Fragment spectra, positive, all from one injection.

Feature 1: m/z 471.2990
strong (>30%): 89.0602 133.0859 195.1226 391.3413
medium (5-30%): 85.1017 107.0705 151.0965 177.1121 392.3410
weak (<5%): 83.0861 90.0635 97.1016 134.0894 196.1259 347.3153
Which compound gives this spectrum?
Tentatively CCCCCCCCCCCCCCOCCOCCOCCOCCOS(=O)(=O)O or a related isomer (C22H46O8S, [M+H]+). Class: Organic sulfuric acids and derivatives. Confidence 0.53. RT 5.9 min.
Peak assignments: 85.1017 = C6H13+ | 89.0602 = C4H9O2+ | 107.0705 = C4H11O3+ | 133.0859 = C6H13O3+ | 151.0965 = C6H15O4+ | 177.1121 = C8H17O4+ | 195.1226 = C8H19O5+ | 391.3413 = C22H47O5+ loss of SO3
Chance of each structure for C22H46O8S [M+H]+: CCCCCCCCCCCCCCOCCOCCOCCOCCOS(=O)(=O)O: 0.53 | something else: 0.47

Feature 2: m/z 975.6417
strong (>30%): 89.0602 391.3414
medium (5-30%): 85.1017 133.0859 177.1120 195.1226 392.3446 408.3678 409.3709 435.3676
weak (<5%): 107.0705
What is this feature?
Small ions: 133.0859 C6H13O3+, 89.0602 C4H9O2+, 85.1017 C6H13+. RT 5.9 min.

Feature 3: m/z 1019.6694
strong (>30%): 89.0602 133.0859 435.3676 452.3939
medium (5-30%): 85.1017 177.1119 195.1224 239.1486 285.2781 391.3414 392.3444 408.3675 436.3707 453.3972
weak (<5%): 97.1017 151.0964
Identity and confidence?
Small ions: 133.0859 C6H13O3+, 89.0602 C4H9O2+, 85.1017 C6H13+. RT 5.9 min.

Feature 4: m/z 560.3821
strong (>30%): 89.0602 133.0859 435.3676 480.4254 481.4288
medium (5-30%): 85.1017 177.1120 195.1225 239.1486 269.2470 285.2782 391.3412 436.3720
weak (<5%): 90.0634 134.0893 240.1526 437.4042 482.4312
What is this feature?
Neutral losses: SO3 to 480.4254. Small ions: 133.0859 C6H13O3+, 89.0602 C4H9O2+, 85.1017 C6H13+. RT 5.9 min.

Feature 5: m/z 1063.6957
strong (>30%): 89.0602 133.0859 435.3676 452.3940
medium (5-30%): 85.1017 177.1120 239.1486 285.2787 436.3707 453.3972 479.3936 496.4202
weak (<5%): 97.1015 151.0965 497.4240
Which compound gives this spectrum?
Small ions: 133.0859 C6H13O3+, 89.0602 C4H9O2+, 85.1017 C6H13+. RT 5.9 min.

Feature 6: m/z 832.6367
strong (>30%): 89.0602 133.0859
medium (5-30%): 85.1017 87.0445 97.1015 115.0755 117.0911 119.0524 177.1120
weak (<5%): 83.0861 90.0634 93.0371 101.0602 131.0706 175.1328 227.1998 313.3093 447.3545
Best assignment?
Tentatively CCCCCCCCCCCCCCCCOCCOCCOCCOCCOCCOCCOCCOCCOCCOCCOCCOCCOCCO or a related isomer (C42H86O14, [M+NH4]+). Class: Organooxygen compounds. Confidence 0.51. RT 6.0 min.
Peak assignments: 83.0861 = C6H11+ | 85.1017 = C6H13+ | 87.0445 = C4H7O2+ | 89.0602 = C4H9O2+ | 97.1015 = C7H13+ | 101.0602 = C5H9O2+ | 115.0755 = C6H11O2+ | 117.0911 = C6H13O2+ | 131.0706 = C6H11O3+ | 133.0859 = C6H13O3+ | 175.1328 = C9H19O3+ | 177.1120 = C8H17O4+

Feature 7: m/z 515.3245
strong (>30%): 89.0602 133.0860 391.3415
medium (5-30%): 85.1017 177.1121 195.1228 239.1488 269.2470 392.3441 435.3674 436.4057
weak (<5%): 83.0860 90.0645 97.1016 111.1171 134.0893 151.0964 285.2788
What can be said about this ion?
Tentatively CCCCCCCCCCCCCCOCCOCCOCCOCCOCCOS(=O)(=O)O or a related isomer (C24H50O9S, [M+H]+). Class: Organic sulfuric acids and derivatives. Confidence 0.62. RT 6.0 min.
Peak assignments: 83.0860 = C6H11+ | 85.1017 = C6H13+ | 89.0602 = C4H9O2+ | 97.1016 = C7H13+ | 133.0860 = C6H13O3+ | 151.0964 = C6H15O4+ | 177.1121 = C8H17O4+ | 195.1228 = C8H19O5+ | 239.1488 = C10H23O6+ | 269.2470 = C17H33O2+ | 285.2788 = C18H37O2+ | 391.3415 = C22H47O5+ loss of C2H4O4S | 435.3674 = C24H51O6+ loss of SO3
Chance of each structure for C24H50O9S [M+H]+: CCCCCCCCCCCCCCOCCOCCOCCOCCOCCOS(=O)(=O)O: 0.62 | something else: 0.38

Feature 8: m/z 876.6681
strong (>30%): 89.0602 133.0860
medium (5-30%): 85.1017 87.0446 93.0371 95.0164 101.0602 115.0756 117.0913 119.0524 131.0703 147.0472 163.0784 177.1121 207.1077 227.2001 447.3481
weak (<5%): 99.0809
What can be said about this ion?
Small ions: 133.0860 C6H13O3+, 131.0703 C6H11O3+, 117.0913 C6H13O2+, 115.0756 C6H11O2+, 101.0602 C5H9O2+, 89.0602 C4H9O2+, 87.0446 C4H7O2+, 85.1017 C6H13+. RT 6.0 min.

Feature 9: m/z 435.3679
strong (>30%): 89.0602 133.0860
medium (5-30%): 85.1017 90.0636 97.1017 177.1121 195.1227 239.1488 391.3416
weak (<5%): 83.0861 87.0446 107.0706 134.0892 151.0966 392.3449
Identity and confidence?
Tentatively CCCCCCCCCCCCCCOCCOCCOCCOCCOCCO or a related isomer (C24H50O6, [M+H]+). Class: Organooxygen compounds. Confidence 0.56. RT 6.0 min.
Peak assignments: 83.0861 = C6H11+ | 85.1017 = C6H13+ | 97.1017 = C7H13+ | 107.0706 = C4H11O3+ | 151.0966 = C6H15O4+ | 195.1227 = C8H19O5+ | 239.1488 = C10H23O6+ loss of C14H28 | 391.3416 = C22H47O5+ loss of C2H4O
Chance of each structure for C24H50O6 [M+H]+: CCCCCCCCCCCCCCOCCOCCOCCOCCOCCO: 0.56 | something else: 0.44

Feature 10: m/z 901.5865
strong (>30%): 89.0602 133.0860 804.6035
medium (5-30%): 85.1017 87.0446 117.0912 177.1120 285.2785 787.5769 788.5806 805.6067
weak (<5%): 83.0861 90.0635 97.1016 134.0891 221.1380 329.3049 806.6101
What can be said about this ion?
Small ions: 133.0860 C6H13O3+, 117.0912 C6H13O2+, 89.0602 C4H9O2+, 87.0446 C4H7O2+, 85.1017 C6H13+. RT 6.0 min.

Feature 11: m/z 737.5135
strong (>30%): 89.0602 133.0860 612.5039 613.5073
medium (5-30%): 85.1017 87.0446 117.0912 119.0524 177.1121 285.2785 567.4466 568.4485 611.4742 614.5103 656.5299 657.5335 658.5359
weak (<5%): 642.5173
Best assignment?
Small ions: 133.0860 C6H13O3+, 117.0912 C6H13O2+, 89.0602 C4H9O2+, 87.0446 C4H7O2+, 85.1017 C6H13+. RT 6.0 min.

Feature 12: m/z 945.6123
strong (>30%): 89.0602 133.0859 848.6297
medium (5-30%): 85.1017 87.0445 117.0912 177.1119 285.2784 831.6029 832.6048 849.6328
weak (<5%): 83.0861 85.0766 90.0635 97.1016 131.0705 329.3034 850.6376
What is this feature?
Small ions: 133.0859 C6H13O3+, 117.0912 C6H13O2+, 89.0602 C4H9O2+, 87.0445 C4H7O2+, 85.1017 C6H13+. RT 6.0 min.

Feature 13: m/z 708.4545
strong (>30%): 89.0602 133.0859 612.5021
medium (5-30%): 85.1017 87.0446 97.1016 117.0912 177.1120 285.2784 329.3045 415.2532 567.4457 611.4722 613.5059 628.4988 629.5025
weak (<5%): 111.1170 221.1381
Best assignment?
Ion C32H70NO13S+, likely [M+NH4]+ of C32H66O13S; structure open. Class: Organic sulfuric acids and derivatives. Confidence 0.87. RT 6.1 min.
Peak assignments: 85.1017 = C6H13+ | 87.0446 = C4H7O2+ | 89.0602 = C4H9O2+ | 97.1016 = C7H13+ | 111.1170 = C8H15+ | 117.0912 = C6H13O2+ | 133.0859 = C6H13O3+ | 177.1120 = C8H17O4+ | 221.1381 = C10H21O5+ | 285.2784 = C18H37O2+ | 329.3045 = C20H41O3+ | 415.2532 = C18H39O10+ | 567.4457 = C30H63O9+ loss of C2H7NO4S | 611.4722 = C32H67O10+ loss of H3NO3S
Chance of each structure for C32H66O13S [M+NH4]+: CCCCCCCCCCCCCCOCCOCCOCCOCCOCCOCCOCCOCCOCCOS(=O)(=O)O: 0.50 | something else: 0.50

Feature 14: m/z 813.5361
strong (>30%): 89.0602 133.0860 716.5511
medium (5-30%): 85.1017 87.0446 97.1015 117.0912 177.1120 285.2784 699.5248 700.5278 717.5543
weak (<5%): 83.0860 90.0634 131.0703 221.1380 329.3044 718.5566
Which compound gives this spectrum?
Small ions: 133.0860 C6H13O3+, 117.0912 C6H13O2+, 97.1015 C7H13+, 89.0602 C4H9O2+, 87.0446 C4H7O2+, 85.1017 C6H13+. RT 6.1 min.

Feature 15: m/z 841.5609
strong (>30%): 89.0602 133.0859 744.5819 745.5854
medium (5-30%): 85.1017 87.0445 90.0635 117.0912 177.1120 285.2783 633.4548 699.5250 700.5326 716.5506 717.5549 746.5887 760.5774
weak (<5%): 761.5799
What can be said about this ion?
Small ions: 133.0859 C6H13O3+, 117.0912 C6H13O2+, 89.0602 C4H9O2+, 87.0445 C4H7O2+, 85.1017 C6H13+. RT 6.1 min.

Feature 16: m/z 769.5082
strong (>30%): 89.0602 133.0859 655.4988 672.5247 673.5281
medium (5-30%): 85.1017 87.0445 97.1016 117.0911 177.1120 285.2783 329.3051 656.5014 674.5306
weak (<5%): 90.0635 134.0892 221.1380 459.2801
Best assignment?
Small ions: 133.0859 C6H13O3+, 117.0911 C6H13O2+, 97.1016 C7H13+, 89.0602 C4H9O2+, 87.0445 C4H7O2+, 85.1017 C6H13+. RT 6.1 min.

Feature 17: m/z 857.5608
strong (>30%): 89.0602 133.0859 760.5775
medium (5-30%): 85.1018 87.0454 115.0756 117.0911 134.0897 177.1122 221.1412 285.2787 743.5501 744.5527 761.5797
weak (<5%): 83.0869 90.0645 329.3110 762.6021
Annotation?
Small ions: 133.0859 C6H13O3+, 117.0911 C6H13O2+, 115.0756 C6H11O2+, 89.0602 C4H9O2+, 85.1018 C6H13+. RT 6.1 min.

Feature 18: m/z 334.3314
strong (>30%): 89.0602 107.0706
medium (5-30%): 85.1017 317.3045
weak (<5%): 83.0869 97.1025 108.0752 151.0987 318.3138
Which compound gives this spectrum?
Tentatively 2-(2-pentadecoxyethoxy)ethanol, CCCCCCCCCCCCCCCOCCOCCO or a related isomer (C19H40O3, [M+NH4]+). Confidence 0.52. RT 6.1 min.
Peak assignments: 85.1017 = C6H13+ | 107.0706 = C4H11O3+ | 317.3045 = C19H41O3+ loss of NH3
Chance of each structure for C19H40O3 [M+NH4]+: 2-(2-pentadecoxyethoxy)ethanol, CCCCCCCCCCCCCCCOCCOCCO: 0.30 | CC(C)CCCCCCCCCCCCOCCOCCO (in silico): 0.06 | 2-[2-(3,7,11-trimethyldodecoxy)ethoxy]ethanol, CC(C)CCCC(C)CCCC(C)CCOCCOCCO: 0.03 | something else: 0.61

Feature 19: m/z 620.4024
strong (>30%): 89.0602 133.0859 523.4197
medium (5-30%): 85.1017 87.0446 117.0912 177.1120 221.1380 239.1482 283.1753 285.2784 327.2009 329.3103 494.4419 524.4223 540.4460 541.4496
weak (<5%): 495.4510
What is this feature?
[M+NH4]+ of C28H58O11S; probably CCCCCCCCCCCCCCOCCOCCOCCOCCOCCOCCOCCOS(=O)(=O)O or a near isomer. Class: Organic sulfuric acids and derivatives. Confidence 0.71. RT 6.2 min.
Peak assignments: 85.1017 = C6H13+ | 87.0446 = C4H7O2+ | 89.0602 = C4H9O2+ | 117.0912 = C6H13O2+ | 133.0859 = C6H13O3+ | 177.1120 = C8H17O4+ | 221.1380 = C10H21O5+ | 283.1753 = C12H27O7+ | 285.2784 = C18H37O2+ | 327.2009 = C14H31O8+ | 523.4197 = C28H59O8+ loss of H3NO3S
Chance of each structure for C28H58O11S [M+NH4]+: CCCCCCCCCCCCCCOCCOCCOCCOCCOCCOCCOCCOS(=O)(=O)O: 0.71 | something else: 0.29

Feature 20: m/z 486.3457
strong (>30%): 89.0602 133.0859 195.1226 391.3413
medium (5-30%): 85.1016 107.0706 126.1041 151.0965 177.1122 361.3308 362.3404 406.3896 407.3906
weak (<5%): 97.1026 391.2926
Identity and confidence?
Tentative composition C23H52NO7S+. Confidence 0.58. RT 6.2 min.
Peak assignments: 85.1016 = C6H13+ | 89.0602 = C4H9O2+ | 107.0706 = C4H11O3+ | 133.0859 = C6H13O3+ | 151.0965 = C6H15O4+ | 177.1122 = C8H17O4+ | 195.1226 = C8H19O5+ | 361.3308 = C21H45O4+ loss of C2H7NO3S | 391.3413 = C22H47O5+ loss of CH5NO2S
Chance of each structure for C23H48O7S [M+NH4]+: OCCOCCOCCOCCOCCOCCOCCCCCCCCCCCS: 0.24 | 2-[2-(2-heptadecoxyethoxy)ethoxy]ethyl hydrogen sulfate, CCCCCCCCCCCCCCCCCOCCOCCOCCOS(=O)(=O)O: 0.08 | something else: 0.68

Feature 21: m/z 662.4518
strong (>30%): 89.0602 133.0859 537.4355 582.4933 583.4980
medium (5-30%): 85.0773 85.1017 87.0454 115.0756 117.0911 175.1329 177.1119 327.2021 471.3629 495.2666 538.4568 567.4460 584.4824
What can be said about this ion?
Small ions: 133.0859 C6H13O3+, 117.0911 C6H13O2+, 115.0756 C6H11O2+, 89.0602 C4H9O2+, 85.1017 C6H13+. RT 6.3 min.

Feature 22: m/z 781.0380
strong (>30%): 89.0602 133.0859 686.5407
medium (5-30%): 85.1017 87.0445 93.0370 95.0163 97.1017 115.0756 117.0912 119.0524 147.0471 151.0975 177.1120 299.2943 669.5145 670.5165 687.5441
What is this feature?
Small ions: 133.0859 C6H13O3+, 117.0912 C6H13O2+, 115.0756 C6H11O2+, 97.1017 C7H13+, 89.0602 C4H9O2+, 87.0445 C4H7O2+, 85.1017 C6H13+. RT 6.3 min.

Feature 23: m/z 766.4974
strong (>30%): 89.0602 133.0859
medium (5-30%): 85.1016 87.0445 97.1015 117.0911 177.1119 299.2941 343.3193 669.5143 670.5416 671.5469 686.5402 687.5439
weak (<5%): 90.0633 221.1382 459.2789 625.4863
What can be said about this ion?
Small ions: 133.0859 C6H13O3+, 117.0911 C6H13O2+, 97.1015 C7H13+, 89.0602 C4H9O2+, 87.0445 C4H7O2+, 85.1016 C6H13+. RT 6.3 min.

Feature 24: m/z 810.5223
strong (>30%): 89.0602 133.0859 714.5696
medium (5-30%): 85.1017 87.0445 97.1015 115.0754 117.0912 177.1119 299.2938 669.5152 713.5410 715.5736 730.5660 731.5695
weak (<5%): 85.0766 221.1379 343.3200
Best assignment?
Neutral losses: SO3 to 730.5660. Small ions: 133.0859 C6H13O3+, 117.0912 C6H13O2+, 115.0754 C6H11O2+, 97.1015 C7H13+, 89.0602 C4H9O2+, 87.0445 C4H7O2+, 85.1017 C6H13+. RT 6.3 min.

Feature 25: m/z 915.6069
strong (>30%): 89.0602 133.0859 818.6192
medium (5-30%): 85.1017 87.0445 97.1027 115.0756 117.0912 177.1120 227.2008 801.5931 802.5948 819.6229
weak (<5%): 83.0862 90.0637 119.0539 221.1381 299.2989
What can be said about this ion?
Small ions: 133.0859 C6H13O3+, 117.0912 C6H13O2+, 115.0756 C6H11O2+, 89.0602 C4H9O2+, 87.0445 C4H7O2+, 85.1017 C6H13+. RT 6.3 min.

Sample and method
Source given for the study: Bike
Acquired on: Q Exactive
Study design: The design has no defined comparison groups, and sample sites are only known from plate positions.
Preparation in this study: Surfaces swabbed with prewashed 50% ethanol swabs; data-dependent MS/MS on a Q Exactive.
Material: swab of bike, helmet or lock surface
Extract: 50% ethanol swab
Setting: bike and helmet surfaces
Study: Wide MS Course Human Habitat Group 1
MassIVE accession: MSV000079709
